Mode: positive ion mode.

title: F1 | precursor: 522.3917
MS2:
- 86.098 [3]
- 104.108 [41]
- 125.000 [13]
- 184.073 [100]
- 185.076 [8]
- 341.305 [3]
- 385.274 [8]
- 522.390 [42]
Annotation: Likely the lipid LPC O-19:1 (C27H56NO6P, [M+H]+). Eluted at 7.8 min.
Annotated peaks: 104.108 C5H14NO+; 125.000 C2H6O4P+; 522.390 C27H57NO6P+ (precursor)

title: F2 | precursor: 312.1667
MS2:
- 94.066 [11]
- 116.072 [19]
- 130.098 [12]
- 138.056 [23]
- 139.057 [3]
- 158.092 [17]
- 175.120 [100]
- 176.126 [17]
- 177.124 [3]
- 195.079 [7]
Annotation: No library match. Formula candidates: C13H22N5O4+ (score 0.34, explains 55%). Low-mass fragments fit 158.092 C6H12N3O2+, 130.098 C5H12N3O+. Eluted at 0.3 min.

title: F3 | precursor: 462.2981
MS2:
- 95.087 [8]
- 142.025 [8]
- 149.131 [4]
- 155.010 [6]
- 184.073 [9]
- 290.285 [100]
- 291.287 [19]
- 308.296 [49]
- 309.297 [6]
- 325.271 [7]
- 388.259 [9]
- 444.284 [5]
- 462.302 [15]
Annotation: Likely the lipid LPE O-18:3 (C23H44NO6P, [M+H]+). A better scan would help confirm this. Eluted at 7.0 min.
Annotated peaks: 155.010 C3H8O5P+; 290.285 C20H36N+; 308.296 C20H38NO+; 462.302 C23H45NO6P+ (precursor)

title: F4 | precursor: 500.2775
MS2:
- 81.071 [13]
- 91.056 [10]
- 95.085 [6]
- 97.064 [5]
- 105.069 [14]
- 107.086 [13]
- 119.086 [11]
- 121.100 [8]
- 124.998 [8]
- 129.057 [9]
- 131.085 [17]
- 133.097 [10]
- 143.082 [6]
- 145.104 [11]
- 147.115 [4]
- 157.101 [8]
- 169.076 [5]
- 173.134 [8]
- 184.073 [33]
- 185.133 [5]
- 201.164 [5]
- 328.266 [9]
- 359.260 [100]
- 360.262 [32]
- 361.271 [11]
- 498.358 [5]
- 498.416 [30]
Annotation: Best ion formula, uncertain: C25H43NO7P+. This spectrum alone may not be enough to confirm it. Eluted at 8.0 min.
Annotated peaks: 81.071 C6H9+; 95.085 C7H11+; 107.086 C8H11+; 119.086 C9H11+; 121.100 C9H13+; 157.101 C12H13+; 173.134 C13H17+; 185.133 C14H17+; 201.164 C15H21+; 359.260 C23H35O3+

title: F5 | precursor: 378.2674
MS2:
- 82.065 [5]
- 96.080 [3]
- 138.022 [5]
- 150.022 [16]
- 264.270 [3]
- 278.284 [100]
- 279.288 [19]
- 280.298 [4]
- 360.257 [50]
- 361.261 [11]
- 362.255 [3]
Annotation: Best ion formula, uncertain: C19H40NO4S+. Eluted at 6.9 min.
Annotated peaks: 82.065 C5H8N+; 138.022 C3H8NO3S+; 150.022 C4H8NO3S+; 278.284 C19H36N+; 360.257 C19H38NO3S+

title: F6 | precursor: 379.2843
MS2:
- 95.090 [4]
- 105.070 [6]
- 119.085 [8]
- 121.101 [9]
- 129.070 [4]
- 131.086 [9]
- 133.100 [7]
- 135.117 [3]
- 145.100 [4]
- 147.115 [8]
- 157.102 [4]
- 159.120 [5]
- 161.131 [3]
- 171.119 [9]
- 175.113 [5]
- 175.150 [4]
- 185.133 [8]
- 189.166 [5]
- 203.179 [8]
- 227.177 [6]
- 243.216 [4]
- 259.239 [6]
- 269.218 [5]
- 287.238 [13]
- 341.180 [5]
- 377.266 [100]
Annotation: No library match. Formula: undetermined. Low-mass fragments fit 131.086 C10H11+, 121.101 C9H13+, 105.070 C8H9+. Eluted at 8.1 min.

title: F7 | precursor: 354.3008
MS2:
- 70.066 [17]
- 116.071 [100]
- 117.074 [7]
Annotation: Likely N-Palmitoyl proline, CCCCCCCCCCCCCCCC(=O)N1CCCC1C(=O)O or a close isomer (C21H39NO3, [M+H]+). Likely class: Carboxylic acids and derivatives. Eluted at 8.6 min.
Structure candidates for C21H39NO3 [M+H]+, most likely first: N-Palmitoyl proline, CCCCCCCCCCCCCCCC(=O)N1CCCC1C(=O)O (77%); something else (23%)
Annotated peaks: 116.071 C5H10NO2+

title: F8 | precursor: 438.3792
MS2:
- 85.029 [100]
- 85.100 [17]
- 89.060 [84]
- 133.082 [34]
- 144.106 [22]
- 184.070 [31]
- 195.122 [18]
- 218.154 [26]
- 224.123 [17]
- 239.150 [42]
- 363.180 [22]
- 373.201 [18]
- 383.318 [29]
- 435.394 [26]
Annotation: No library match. Formula: undetermined. Low-mass fragments fit 89.060 C4H9O2+, 85.029 C4H5O2+. Possible markers: 89.060 (polyethylene glycol unit). Eluted at 8.3 min.

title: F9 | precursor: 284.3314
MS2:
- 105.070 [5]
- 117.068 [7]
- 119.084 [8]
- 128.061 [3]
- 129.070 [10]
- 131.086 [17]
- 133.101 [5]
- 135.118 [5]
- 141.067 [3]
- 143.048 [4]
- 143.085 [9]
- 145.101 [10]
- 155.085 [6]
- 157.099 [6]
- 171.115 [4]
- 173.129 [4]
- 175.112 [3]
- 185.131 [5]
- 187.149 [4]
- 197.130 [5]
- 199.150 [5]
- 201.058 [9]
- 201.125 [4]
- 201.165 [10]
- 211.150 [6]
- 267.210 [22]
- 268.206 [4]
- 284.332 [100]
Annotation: Best ion formula, uncertain: C19H42N+. Eluted at 8.1 min.

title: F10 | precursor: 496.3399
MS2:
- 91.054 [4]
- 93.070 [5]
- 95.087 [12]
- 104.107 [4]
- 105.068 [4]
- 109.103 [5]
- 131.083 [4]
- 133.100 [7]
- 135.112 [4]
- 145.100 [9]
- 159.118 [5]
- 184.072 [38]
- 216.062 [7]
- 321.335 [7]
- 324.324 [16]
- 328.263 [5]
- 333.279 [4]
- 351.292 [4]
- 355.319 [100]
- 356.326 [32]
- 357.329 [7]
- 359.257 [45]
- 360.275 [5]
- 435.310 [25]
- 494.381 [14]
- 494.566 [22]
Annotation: Best ion formula, uncertain: C24H51NO7P+. Eluted at 7.8 min.

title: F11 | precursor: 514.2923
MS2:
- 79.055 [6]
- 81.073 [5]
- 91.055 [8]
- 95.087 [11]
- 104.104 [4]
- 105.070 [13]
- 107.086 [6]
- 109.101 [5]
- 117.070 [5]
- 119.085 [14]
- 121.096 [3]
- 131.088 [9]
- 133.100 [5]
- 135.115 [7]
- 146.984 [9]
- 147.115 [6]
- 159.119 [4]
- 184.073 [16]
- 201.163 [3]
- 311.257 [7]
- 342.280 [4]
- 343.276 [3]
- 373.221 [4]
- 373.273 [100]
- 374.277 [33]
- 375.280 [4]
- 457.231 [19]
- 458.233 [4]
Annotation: The ion is C26H45NO7P+. Eluted at 6.6 min.

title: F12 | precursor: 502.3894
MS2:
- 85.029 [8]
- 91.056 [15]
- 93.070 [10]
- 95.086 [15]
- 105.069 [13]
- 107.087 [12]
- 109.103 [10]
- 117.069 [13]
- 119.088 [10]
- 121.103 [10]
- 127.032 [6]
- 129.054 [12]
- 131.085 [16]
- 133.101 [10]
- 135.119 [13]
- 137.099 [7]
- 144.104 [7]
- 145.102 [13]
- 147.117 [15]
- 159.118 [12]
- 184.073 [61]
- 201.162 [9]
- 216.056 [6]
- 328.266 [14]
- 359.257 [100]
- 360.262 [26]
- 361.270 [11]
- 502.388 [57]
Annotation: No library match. Formula: undetermined. Low-mass fragments fit 147.117 C11H15+, 131.085 C10H11+, 95.086 C7H11+, 93.070 C7H9+, 85.029 C4H5O2+. Eluted at 7.8 min.

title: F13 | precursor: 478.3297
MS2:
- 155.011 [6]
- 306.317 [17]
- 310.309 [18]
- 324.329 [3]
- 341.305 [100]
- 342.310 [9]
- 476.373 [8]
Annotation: Best ion formula, uncertain: C24H49NO6P+. Likely class: Glycerophospholipids. Eluted at 7.6 min.
Structure candidates for C24H50NO7P [M+H-H2O]+, most likely first: CCCCCCCCCCCCCCCCCC(=O)OCC(O)COP(=O)(O)OCCNC (25%); something else (75%)
Annotated peaks: 155.011 C3H8O5P+; 306.317 C21H40N+; 341.305 C21H41O3+

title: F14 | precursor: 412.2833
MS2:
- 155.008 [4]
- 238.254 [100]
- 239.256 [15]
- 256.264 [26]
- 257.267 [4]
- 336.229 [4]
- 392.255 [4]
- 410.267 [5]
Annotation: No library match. Formula candidates: C19H43NO6P+ (score 0.41, explains 57%). Eluted at 6.5 min.

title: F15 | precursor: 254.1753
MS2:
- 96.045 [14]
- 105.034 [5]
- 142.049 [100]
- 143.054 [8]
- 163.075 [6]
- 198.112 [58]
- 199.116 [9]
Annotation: Best ion formula, uncertain: C14H24NO3+. Eluted at 5.0 min.
Annotated peaks: 96.045 C5H6NO+; 105.034 C7H5O+; 142.049 C6H8NO3+; 198.112 C10H16NO3+

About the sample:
Source given for the study: food metagenome
MS platform: maXis
Extract: ethanol-water (19:1)
Material: Lobster_cooked_NS_as_to_cooking_method
Setting: solid material, frozen
Method: C18 reverse phase UHPLC, ESI positive, Bruker maXis impact HD
Title: GFOP - Food - Beverage - Data set 1
Keywords: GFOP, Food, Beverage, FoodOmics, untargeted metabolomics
